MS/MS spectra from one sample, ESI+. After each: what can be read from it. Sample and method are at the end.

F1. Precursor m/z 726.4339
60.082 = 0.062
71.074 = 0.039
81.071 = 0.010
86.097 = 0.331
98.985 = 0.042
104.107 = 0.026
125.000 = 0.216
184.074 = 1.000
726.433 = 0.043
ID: Ranked ion formulas (unconfirmed): C38H65NO10P+ (score 0.62, explains 85%); C43H61NNaO7+ (score 0.13, explains 85%). Top candidate: [M+H]+ of C38H64NO10P. Under C38H65NO10P+: fragments: 184.074 C5H15NO4P+, 125.000 C2H6O4P+, 98.985 H4O4P+, 86.097 C5H12N+, 60.082 C3H10N+. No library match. CE 27.5.

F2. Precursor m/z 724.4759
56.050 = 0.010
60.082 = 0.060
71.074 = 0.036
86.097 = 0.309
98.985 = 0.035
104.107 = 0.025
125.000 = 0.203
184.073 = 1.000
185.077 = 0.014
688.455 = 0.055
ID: Ranked ion formulas (unconfirmed): C36H71NO11P+ (score 0.58, explains 80%); C41H67NNaO8+ (score 0.12, explains 80%). Under C36H71NO11P+: main product ions: 688.455 C36H67NO9P+, 184.073 C5H15NO4P+, 125.000 C2H6O4P+, 86.097 C5H12N+, 60.082 C3H10N+. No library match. CE 27.5.

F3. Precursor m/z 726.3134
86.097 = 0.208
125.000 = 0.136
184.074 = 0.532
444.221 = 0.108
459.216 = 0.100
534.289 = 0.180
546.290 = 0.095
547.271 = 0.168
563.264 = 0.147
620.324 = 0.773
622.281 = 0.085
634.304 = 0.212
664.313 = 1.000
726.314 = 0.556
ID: Small ions: 86.097 C5H12N+. No formula scored well. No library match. CE 27.5.

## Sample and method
Species named by the depositors: Helianthus annuus
Acquired on: Q Exactive
Dataset: Reference metabolome of Helianthus annuus, several tissues, redundant spectra removed
